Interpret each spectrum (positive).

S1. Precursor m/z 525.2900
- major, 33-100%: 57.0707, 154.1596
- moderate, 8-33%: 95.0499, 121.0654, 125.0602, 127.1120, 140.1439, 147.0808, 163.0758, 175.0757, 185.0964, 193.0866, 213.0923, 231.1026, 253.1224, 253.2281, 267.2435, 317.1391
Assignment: Small ions: 154.1596 C10H20N+, 140.1439 C9H18N+, 127.1120 C8H15O+, 125.0602 C7H9O2+, 121.0654 C8H9O+, 95.0499 C6H7O+. It comes off at 5.5 min.

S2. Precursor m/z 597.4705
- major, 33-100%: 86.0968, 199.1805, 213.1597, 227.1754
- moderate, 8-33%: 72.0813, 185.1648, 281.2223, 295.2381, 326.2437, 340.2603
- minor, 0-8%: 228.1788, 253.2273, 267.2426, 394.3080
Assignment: Small ions: 86.0968 C5H12N+, 72.0813 C4H10N+. Often a marker: 86.0968 (leucine or isoleucine immonium); isomers are possible. It comes off at 5.5 min.

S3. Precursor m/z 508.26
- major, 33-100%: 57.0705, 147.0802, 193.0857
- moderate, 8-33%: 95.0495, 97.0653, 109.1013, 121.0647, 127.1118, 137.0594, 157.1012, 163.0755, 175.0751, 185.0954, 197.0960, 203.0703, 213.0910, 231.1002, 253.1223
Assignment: Best ion formula, uncertain: C27H39O9+. The selected precursor is its M+1 isotope peak. (p = 0.81). It comes off at 5.5 min.

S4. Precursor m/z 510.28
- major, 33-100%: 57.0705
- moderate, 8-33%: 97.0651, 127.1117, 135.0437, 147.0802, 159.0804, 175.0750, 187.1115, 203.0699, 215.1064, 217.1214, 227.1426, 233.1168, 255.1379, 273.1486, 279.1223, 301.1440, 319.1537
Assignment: Small ions: 127.1117 C8H15O+, 97.0651 C6H9O+, 57.0705 C4H9+. It comes off at 5.6 min.

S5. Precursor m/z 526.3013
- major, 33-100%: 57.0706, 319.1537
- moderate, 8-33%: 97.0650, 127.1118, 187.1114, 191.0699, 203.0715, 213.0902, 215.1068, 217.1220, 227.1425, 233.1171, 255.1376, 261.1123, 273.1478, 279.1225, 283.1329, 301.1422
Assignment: Small ions: 127.1118 C8H15O+, 97.0650 C6H9O+, 57.0706 C4H9+. It comes off at 5.6 min.

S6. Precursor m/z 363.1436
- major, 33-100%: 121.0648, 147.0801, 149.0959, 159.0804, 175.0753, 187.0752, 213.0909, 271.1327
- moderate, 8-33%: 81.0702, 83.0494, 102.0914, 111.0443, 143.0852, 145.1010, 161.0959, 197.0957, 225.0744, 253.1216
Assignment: Small ions: 145.1010 C11H13+, 143.0852 C11H11+, 121.0648 C8H9O+, 111.0443 C6H7O2+, 102.0914 C5H12NO+, 83.0494 C5H7O+, 81.0702 C6H9+. It comes off at 5.6 min.

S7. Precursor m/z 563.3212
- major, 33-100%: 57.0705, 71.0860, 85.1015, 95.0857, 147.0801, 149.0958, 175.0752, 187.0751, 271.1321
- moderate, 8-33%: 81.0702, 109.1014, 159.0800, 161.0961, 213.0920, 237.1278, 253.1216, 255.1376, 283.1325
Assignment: Small ions: 109.1014 C8H13+, 95.0857 C7H11+, 85.1015 C6H13+, 81.0702 C6H9+, 71.0860 C5H11+, 57.0705 C4H9+. It comes off at 5.6 min.

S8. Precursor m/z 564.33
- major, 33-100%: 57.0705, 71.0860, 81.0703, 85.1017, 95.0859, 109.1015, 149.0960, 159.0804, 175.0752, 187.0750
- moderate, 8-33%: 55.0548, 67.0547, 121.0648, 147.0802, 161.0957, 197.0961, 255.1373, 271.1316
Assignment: Small ions: 121.0648 C8H9O+, 109.1015 C8H13+, 95.0859 C7H11+, 85.1017 C6H13+, 81.0703 C6H9+, 71.0860 C5H11+, 67.0547 C5H7+, 57.0705 C4H9+, 55.0548 C4H7+. It comes off at 5.6 min.

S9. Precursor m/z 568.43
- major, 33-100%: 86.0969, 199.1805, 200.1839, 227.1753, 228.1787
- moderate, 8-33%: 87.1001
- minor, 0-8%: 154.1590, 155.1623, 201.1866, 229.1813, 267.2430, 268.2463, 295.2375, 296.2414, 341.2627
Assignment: Small ions: 154.1590 C10H20N+, 86.0969 C5H12N+. Often a marker: 86.0969 (leucine or isoleucine immonium); isomers are possible. It comes off at 5.7 min.

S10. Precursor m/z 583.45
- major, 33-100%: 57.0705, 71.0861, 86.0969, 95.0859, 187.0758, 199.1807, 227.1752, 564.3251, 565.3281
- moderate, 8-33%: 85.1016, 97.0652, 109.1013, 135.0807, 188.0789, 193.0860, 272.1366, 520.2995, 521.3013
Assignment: Small ions: 135.0807 C9H11O+, 109.1013 C8H13+, 97.0652 C6H9O+, 95.0859 C7H11+, 86.0969 C5H12N+, 85.1016 C6H13+, 71.0861 C5H11+, 57.0705 C4H9+. Often a marker: 86.0969 (leucine or isoleucine immonium); isomers are possible. It comes off at 5.7 min.

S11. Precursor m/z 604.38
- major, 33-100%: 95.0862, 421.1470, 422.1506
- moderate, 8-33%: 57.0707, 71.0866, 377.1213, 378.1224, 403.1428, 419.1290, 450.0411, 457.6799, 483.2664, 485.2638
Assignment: Small ions: 95.0862 C7H11+, 57.0707 C4H9+. It comes off at 5.7 min.

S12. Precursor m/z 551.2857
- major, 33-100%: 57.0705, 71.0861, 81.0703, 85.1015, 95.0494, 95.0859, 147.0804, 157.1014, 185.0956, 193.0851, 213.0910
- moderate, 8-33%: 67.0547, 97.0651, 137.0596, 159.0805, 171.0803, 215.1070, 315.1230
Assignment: Small ions: 157.1014 C12H13+, 97.0651 C6H9O+, 95.0859 C7H11+, 95.0494 C6H7O+, 85.1015 C6H13+, 81.0703 C6H9+, 71.0861 C5H11+, 67.0547 C5H7+, 57.0705 C4H9+. It comes off at 5.8 min.

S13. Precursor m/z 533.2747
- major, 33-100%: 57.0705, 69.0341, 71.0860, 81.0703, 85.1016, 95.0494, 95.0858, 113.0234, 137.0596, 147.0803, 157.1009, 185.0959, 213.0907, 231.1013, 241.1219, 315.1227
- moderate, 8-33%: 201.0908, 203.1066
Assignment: Small ions: 157.1009 C12H13+, 113.0234 C5H5O3+, 95.0858 C7H11+, 95.0494 C6H7O+, 85.1016 C6H13+, 81.0703 C6H9+, 71.0860 C5H11+, 69.0341 C4H5O+, 57.0705 C4H9+. It comes off at 5.8 min.

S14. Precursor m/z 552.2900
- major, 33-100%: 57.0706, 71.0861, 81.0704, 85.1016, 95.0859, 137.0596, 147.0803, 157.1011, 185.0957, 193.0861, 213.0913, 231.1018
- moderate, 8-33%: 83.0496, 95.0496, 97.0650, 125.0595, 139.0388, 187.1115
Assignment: Best ion formula, uncertain: C29H43O10+. The selected precursor is its M+1 isotope peak. (p = 0.63). It comes off at 5.8 min.

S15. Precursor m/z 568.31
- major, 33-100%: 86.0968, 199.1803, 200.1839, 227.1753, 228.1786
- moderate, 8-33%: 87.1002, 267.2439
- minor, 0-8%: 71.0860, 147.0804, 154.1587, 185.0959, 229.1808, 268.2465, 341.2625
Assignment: Small ions: 154.1587 C10H20N+, 86.0968 C5H12N+, 71.0860 C5H11+. Often a marker: 86.0968 (leucine or isoleucine immonium); isomers are possible. It comes off at 5.8 min.

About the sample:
Organism or sample type: Euphorbiaceae
MS platform: Q-Exactive Plus
Preparation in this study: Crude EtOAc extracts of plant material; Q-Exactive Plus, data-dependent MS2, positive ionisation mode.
Method: Q-Exactive Plus, ddMS2, positive mode
Extract: ethyl acetate
Material: plant crude extract
Setting: New Caledonia
Dataset: New Caledonian Euphorbiaceae part1
Tags: euphorbiaceae, new-caledonia
